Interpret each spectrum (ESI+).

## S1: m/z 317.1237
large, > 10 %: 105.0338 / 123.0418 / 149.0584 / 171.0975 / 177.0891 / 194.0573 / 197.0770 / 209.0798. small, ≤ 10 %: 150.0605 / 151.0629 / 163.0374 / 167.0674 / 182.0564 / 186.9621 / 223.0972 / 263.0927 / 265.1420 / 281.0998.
C14H21O8+; most likely C14H20O8 as [M+H]+. No structure assigned. This scan alone may not settle the call. Confidence 0.80. Retention 2.2 min.
Fragment ions: 105.0338: C7H5O+; 123.0418: C7H7O2+; 149.0584: C9H9O2+; 163.0374: C9H7O3+; 167.0674: C9H11O3+; 177.0891: C11H13O2+; 209.0798: C11H13O4+; 223.0972: C12H15O4+ (C2H6O4 lost); 263.0927: C14H15O5+ (3 H2O lost); 281.0998: C14H17O6+ (2 H2O lost)

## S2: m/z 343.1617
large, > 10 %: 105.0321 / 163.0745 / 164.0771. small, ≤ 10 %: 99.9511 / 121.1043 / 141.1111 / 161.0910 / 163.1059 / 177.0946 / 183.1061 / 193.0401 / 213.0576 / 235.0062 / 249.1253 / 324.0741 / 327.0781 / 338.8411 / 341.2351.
Tentative composition C19H23N2O4+. This scan alone may not settle the call. Confidence 0.75. Retention 1.6 min.
Fragment ions: 105.0321: C7H5O+; 161.0910: C6H13N2O3+; 163.0745: C10H11O2+; 163.1059: C6H15N2O3+; 249.1253: C18H17O+ (CH6N2O3 lost)

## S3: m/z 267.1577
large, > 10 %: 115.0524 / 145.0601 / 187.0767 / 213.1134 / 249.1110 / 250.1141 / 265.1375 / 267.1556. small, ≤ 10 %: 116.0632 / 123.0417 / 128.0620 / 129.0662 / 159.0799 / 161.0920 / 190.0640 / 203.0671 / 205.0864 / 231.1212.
Tentative composition C15H23O4+. This scan alone may not settle the call. Retention 2.6 min.

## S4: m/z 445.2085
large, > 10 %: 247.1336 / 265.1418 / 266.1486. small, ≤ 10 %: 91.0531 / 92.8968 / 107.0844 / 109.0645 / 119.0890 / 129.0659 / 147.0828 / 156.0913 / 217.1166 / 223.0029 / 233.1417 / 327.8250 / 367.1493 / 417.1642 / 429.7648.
C21H33O10+; most likely C21H32O10 as [M+H]+. No structure assigned. Confidence 0.81. Retention 2.2 min.
Chance of each structure for C21H32O10 [M+H]+: dihydrophaseic acid 4-O-glucoside, CC(C=CC1(O)C2(C)COC1(C)CC(OC1OC(CO)C(O)C(O)C1O)C2)=CC(=O)O 43%; none of these 57%
Fragment ions: 91.0531: C7H7+; 107.0844: C8H11+; 247.1336: C15H19O3+; 265.1418: C15H21O4+

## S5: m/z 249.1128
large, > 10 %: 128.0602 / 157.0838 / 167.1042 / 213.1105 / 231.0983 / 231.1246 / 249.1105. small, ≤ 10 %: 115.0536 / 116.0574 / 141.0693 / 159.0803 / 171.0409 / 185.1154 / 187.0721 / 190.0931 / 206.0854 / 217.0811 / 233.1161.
Tentative composition C14H17O4+. This scan alone may not settle the call. Retention 2.6 min.

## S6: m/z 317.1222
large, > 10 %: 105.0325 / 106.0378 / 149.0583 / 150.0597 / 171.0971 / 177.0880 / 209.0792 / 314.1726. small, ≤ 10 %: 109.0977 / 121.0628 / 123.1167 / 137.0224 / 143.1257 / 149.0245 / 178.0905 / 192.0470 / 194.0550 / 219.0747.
C14H21O8+; most likely C14H20O8 as [M+H]+. No structure assigned. This scan alone may not settle the call. Confidence 0.86. Retention 2.1 min.
Fragment ions: 105.0325: C7H5O+; 121.0628: C8H9O+; 123.1167: C9H15+; 137.0224: C7H5O3+; 149.0583: C9H9O2+; 177.0880: C11H13O2+; 209.0792: C11H13O4+

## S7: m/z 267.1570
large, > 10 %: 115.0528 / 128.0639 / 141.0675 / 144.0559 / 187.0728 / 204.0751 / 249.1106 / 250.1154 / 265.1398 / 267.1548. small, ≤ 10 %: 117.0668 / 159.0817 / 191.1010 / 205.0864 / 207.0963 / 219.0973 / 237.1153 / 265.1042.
Tentative composition C15H23O4+. This scan alone may not settle the call. Some main peaks are unassigned, so the spectrum may be mixed. Retention 2.6 min.

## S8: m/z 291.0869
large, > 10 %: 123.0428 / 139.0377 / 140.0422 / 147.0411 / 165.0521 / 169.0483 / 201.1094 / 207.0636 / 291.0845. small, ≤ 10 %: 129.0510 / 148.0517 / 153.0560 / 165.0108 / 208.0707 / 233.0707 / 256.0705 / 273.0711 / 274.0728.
Tentatively epicatechin, Oc1cc(O)c2c(c1)OC(c1ccc(O)c(O)c1)C(O)C2 or a related isomer (C15H14O6, [M+H]+). Likely class: Flavonoids. Confidence 0.52. Retention 1.8 min.
Chance of each structure for C15H14O6 [M+H]+: epicatechin, Oc1cc(O)c2c(c1)OC(c1ccc(O)c(O)c1)C(O)C2 24%; 2-(2,3-dihydroxyphenyl)-3,4-dihydro-2H-chromene-3,5,7-triol, Oc1cc(O)c2c(c1)OC(c1cccc(O)c1O)C(O)C2 6%; 3`,4,4`,5,7-Pentahydroxyflavan, Oc1cc(O)c2c(c1)OC(c1ccc(O)c(O)c1)CC2O 5%; none of these 65%
Fragment ions: 123.0428: C7H7O2+; 139.0377: C7H7O3+; 165.0521: C9H9O3+; 169.0483: C8H9O4+; 207.0636: C11H11O4+ (C4H4O2 lost); 273.0711: C15H13O5+ (H2O lost); 291.0845: C15H15O6+ precursor

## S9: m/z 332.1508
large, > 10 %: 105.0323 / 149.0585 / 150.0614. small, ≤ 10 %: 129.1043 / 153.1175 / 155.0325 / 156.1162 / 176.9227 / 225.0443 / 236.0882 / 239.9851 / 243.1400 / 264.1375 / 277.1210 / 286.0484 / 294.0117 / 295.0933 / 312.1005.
Tentatively Diethylene glycol dibenzoate, O=C(OCCOCCOC(=O)c1ccccc1)c1ccccc1 (C18H18O5, [M+NH4]+). Likely class: Benzene and substituted derivatives. Confidence 0.51. Retention 0.9 min.
Chance of each structure for C18H18O5 [M+NH4]+: Diethylene glycol dibenzoate, O=C(OCCOCCOC(=O)c1ccccc1)c1ccccc1 51%; none of these 49%
Fragment ions: 105.0323: C7H5O+; 149.0585: C9H9O2+; 236.0882: C12H14NO4+ (C6H8O lost)

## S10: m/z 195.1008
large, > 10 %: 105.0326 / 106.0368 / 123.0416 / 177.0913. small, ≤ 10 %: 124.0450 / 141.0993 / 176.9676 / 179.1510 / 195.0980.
Tentative composition C11H15O3+. This ion alone may not settle the call. Confidence 0.58. Retention 0.9 min.
Fragment ions: 105.0326: C7H5O+ (C4H10O2 lost); 123.0416: C7H7O2+ (C4H8O lost); 177.0913: C11H13O2+ (H2O lost)

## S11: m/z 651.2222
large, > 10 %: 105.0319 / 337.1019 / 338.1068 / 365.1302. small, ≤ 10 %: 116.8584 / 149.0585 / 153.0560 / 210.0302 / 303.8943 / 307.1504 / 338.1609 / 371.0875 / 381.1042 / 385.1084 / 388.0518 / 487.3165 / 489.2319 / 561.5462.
Ion formula C36H36NaO10+; adduct and structure open. This scan alone may not settle the call. Confidence 0.90. Retention 1.0 min.
Fragment ions: 149.0585: C9H9O2+; 381.1042: C23H18NaO4+; 489.2319: C32H34NaO3+

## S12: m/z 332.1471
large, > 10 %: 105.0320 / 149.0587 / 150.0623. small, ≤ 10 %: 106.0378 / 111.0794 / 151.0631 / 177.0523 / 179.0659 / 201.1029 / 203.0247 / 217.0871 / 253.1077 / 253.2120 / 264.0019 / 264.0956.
Tentatively Diethylene glycol dibenzoate, O=C(OCCOCCOC(=O)c1ccccc1)c1ccccc1 (C18H18O5, [M+NH4]+). Confidence 0.51. Retention 1.0 min.
Chance of each structure for C18H18O5 [M+NH4]+: Diethylene glycol dibenzoate, O=C(OCCOCCOC(=O)c1ccccc1)c1ccccc1 51%; none of these 49%
Fragment ions: 105.0320: C7H5O+; 111.0794: C7H11O+; 149.0587: C9H9O2+; 177.0523: C10H9O3+; 253.1077: C13H17O5+ (C5H5N lost)

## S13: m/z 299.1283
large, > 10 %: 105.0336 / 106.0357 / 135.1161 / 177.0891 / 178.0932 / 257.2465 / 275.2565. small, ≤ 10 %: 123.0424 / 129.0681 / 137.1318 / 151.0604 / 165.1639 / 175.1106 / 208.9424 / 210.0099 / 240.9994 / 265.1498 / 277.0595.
C18H19O4+; most likely C18H18O4 as [M+H]+. No structure assigned. Likely class: Benzene and substituted derivatives. This scan alone may not settle the call. Confidence 0.92. Retention 0.9 min.
Chance of each structure for C18H18O4 [M+H]+: 4-benzoyloxybutyl benzoate, O=C(OCCCCOC(=O)c1ccccc1)c1ccccc1 15%; 3-benzoyloxybutyl benzoate, CC(CCOC(=O)c1ccccc1)OC(=O)c1ccccc1 8%; 3-benzoyloxybutan-2-yl benzoate, CC(OC(=O)c1ccccc1)C(C)OC(=O)c1ccccc1 4%; 2-benzoyloxybutyl benzoate, CCC(COC(=O)c1ccccc1)OC(=O)c1ccccc1 4%; none of these 69%
Fragment ions: 105.0336: C7H5O+; 123.0424: C7H7O2+; 129.0681: C10H9+; 135.1161: C10H15+; 175.1106: C12H15O+; 177.0891: C11H13O2+

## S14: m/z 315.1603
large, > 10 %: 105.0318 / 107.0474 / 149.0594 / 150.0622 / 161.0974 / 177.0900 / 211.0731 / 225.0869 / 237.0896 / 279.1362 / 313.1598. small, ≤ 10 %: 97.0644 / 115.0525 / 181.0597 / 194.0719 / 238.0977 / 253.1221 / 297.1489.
C19H23O4+; most likely C19H22O4 as [M+H]+. No structure assigned. Confidence 0.79. Retention 2.6 min.
Fragment ions: 97.0644: C6H9O+; 105.0318: C7H5O+; 107.0474: C7H7O+; 115.0525: C9H7+; 149.0594: C9H9O2+; 177.0900: C11H13O2+; 211.0731: C14H11O2+; 237.0896: C16H13O2+ (C3H10O2 lost); 253.1221: C17H17O2+ (C2H6O2 lost); 279.1362: C19H19O2+ (2 H2O lost); 297.1489: C19H21O3+ (H2O lost)

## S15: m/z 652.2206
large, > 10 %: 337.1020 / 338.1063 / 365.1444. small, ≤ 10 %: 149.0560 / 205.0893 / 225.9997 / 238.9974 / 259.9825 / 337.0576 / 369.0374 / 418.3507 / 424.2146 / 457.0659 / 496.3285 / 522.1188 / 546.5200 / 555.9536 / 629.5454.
Tentative composition C36H36NaO10+. What was isolated is the M+1 isotope of that ion. Confidence 0.81. Retention 1.3 min.

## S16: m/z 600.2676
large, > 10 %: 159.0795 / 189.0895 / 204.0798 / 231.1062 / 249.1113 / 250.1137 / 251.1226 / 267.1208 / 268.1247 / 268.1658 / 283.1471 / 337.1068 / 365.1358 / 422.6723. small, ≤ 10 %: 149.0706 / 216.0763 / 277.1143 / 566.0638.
Likely Lyoniresinol 9'-glucoside, COc1cc(C2c3c(cc(OC)c(O)c3OC)CC(CO)C2COC2OC(CO)C(O)C(O)C2O)cc(OC)c1O or a close isomer (C28H38O13, [M+NH4]+). Likely class: Lignan glycosides. Confidence 0.90. Retention 2.6 min.
Chance of each structure for C28H38O13 [M+NH4]+: Lyoniresinol 9'-glucoside, COc1cc(C2c3c(cc(OC)c(O)c3OC)CC(CO)C2COC2OC(CO)C(O)C(O)C2O)cc(OC)c1O 24%; COc1cc(C2c3c(cc(OC)c(OC)c3O)CC(COC3OC(CO)C(O)C(O)C3O)C2CO)cc(O)c1OC 16%; Lyoniresinol 9-glucoside, COc1cc(C2c3c(cc(OC)c(O)c3OC)CC(COC3OC(CO)C(O)C(O)C3O)C2CO)cc(OC)c1O 12%; COc1cc(C2c3c(cc(OC)c(OC)c3O)CC(CO)C2COC2OC(CO)C(O)C(O)C2O)cc(OC)c1O 6%; COc1cc(C2c3c(cc(OC)c(OC4OC(CO)C(O)C(O)C4O)c3OC)CC(CO)C2CO)cc(OC)c1O 4%; none of these 38%
Fragment ions: 159.0795: C11H11O+; 189.0895: C12H13O2+; 204.0798: C15H10N+; 249.1113: C14H17O4+; 267.1208: C14H19O5+; 283.1471: C22H19+

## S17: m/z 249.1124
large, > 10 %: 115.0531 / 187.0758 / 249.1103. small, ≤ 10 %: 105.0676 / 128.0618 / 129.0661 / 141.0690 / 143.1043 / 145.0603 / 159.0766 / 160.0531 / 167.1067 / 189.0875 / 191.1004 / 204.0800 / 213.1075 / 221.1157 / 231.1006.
Tentative composition C14H17O4+. May be an in-source fragment. Retention 2.6 min.

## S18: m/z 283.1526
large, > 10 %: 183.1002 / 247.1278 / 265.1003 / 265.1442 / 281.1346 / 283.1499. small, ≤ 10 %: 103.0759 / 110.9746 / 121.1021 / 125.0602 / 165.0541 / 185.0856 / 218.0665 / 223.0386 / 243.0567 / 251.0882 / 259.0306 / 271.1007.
Tentative composition C15H23O5+. This scan alone may not settle the call. Retention 2.3 min.

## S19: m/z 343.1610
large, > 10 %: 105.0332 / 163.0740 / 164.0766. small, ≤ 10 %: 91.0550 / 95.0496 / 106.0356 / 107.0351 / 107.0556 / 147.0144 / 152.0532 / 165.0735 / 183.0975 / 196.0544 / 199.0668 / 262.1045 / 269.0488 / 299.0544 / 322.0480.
Tentative composition C19H23N2O4+. This scan alone may not settle the call. Confidence 0.73. Retention 1.7 min.
Fragment ions: 91.0550: C7H7+; 95.0496: C6H7O+; 105.0332: C7H5O+; 163.0740: C10H11O2+; 262.1045: C14H16NO4+ (C5H7N lost)

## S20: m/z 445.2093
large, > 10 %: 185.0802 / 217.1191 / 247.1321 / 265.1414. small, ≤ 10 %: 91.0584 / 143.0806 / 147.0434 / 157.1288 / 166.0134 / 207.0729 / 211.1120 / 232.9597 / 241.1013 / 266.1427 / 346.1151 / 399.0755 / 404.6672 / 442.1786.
Tentatively dihydrophaseic acid 4-O-glucoside, CC(C=CC1(O)C2(C)COC1(C)CC(OC1OC(CO)C(O)C(O)C1O)C2)=CC(=O)O or a related isomer (C21H32O10, [M+H]+). Confidence 0.54. Retention 2.2 min.
Chance of each structure for C21H32O10 [M+H]+: dihydrophaseic acid 4-O-glucoside, CC(C=CC1(O)C2(C)COC1(C)CC(OC1OC(CO)C(O)C(O)C1O)C2)=CC(=O)O 54%; none of these 46%
Fragment ions: 147.0434: C9H7O2+; 185.0802: C9H13O4+; 211.1120: C15H15O+; 217.1191: C14H17O2+; 241.1013: C19H13+; 247.1321: C15H19O3+; 265.1414: C15H21O4+

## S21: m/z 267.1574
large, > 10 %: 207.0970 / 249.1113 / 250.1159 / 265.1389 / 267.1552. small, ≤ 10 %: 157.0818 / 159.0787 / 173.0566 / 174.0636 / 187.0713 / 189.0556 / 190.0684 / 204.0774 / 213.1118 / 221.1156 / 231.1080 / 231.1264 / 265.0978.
Tentative composition C15H23O4+. This scan alone may not settle the call. Some main peaks are unassigned, so the spectrum may be mixed. Retention 2.6 min.

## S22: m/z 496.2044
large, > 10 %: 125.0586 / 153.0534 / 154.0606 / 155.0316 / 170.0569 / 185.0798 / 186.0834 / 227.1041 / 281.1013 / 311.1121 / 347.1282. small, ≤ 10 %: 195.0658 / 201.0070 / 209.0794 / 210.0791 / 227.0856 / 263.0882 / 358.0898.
Tentatively Kelampayoside A, COc1cc(OC2OC(COC3OCC(O)(CO)C3O)C(O)C(O)C2O)cc(OC)c1OC or a related isomer (C20H30O13, [M+NH4]+). Confidence 0.57. Retention 2.2 min.
Fragment ions: 125.0586: C7H9O2+; 153.0534: C8H9O3+; 155.0316: C7H7O4+; 185.0798: C9H13O4+; 195.0658: C10H11O4+; 209.0794: C11H13O4+; 227.0856: C18H11+; 227.1041: C15H15O2+; 263.0882: C14H15O5+; 347.1282: C15H23O9+

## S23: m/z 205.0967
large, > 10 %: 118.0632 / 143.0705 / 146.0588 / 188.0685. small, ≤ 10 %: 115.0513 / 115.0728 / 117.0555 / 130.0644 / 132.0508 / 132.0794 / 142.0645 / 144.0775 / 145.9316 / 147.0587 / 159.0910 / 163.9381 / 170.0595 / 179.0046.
Likely Tryptophan, NC(Cc1c[nH]c2ccccc12)C(=O)O (C11H12N2O2, [M+H]+). Likely class: Indoles and derivatives. Confidence 0.81. Retention 0.9 min.
Chance of each structure for C11H12N2O2 [M+H]+: Tryptophan, NC(Cc1c[nH]c2ccccc12)C(=O)O 81%; none of these 19%
Fragment ions: 115.0513: C4H7N2O2+ (C7H6 lost); 118.0632: C8H8N+ (C3H5NO2 lost); 130.0644: C9H8N+ indolylmethyl (quinolinium); 142.0645: C10H8N+ (CH5NO2 lost); 146.0588: C9H8NO+ (C2H5NO lost); 159.0910: C10H11N2+ tryptophan immonium; 188.0685: C11H10NO2+ (NH3 lost)

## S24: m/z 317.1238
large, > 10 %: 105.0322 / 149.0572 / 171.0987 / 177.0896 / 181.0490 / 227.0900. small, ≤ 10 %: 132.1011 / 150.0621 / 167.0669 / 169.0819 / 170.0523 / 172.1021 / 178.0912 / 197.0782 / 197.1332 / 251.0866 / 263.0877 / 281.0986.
C14H21O8+; most likely C14H20O8 as [M+H]+. No structure assigned. This scan alone may not settle the call. Confidence 0.85. Retention 2.1 min.
Fragment ions: 105.0322: C7H5O+; 149.0572: C9H9O2+; 171.0987: C9H15O3+; 177.0896: C11H13O2+; 181.0490: C9H9O4+; 197.0782: C10H13O4+; 227.0900: C11H15O5+ (C3H6O3 lost); 263.0877: C14H15O5+ (3 H2O lost); 281.0986: C14H17O6+ (2 H2O lost)

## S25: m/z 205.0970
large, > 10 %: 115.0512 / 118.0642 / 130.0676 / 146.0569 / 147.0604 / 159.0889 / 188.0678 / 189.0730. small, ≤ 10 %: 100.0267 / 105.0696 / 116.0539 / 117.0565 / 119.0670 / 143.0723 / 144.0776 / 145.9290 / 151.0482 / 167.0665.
Likely Tryptophan, NC(Cc1c[nH]c2ccccc12)C(=O)O (C11H12N2O2, [M+H]+). Likely class: Indoles and derivatives. Confidence 0.87. Retention 0.9 min.
Chance of each structure for C11H12N2O2 [M+H]+: Tryptophan, NC(Cc1c[nH]c2ccccc12)C(=O)O 87%; none of these 13%
Fragment ions: 105.0696: C8H9+; 115.0512: C4H7N2O2+ (C7H6 lost); 118.0642: C8H8N+ (C3H5NO2 lost); 151.0482: C7H7N2O2+ (C4H6 lost); 159.0889: C10H11N2+ tryptophan immonium; 188.0678: C11H10NO2+ (NH3 lost)

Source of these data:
Source: Homo sapiens
Mass spectrometer: maXis
Preparation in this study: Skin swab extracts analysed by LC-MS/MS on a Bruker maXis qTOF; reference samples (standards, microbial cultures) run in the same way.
Sample: material: skin swab
Study: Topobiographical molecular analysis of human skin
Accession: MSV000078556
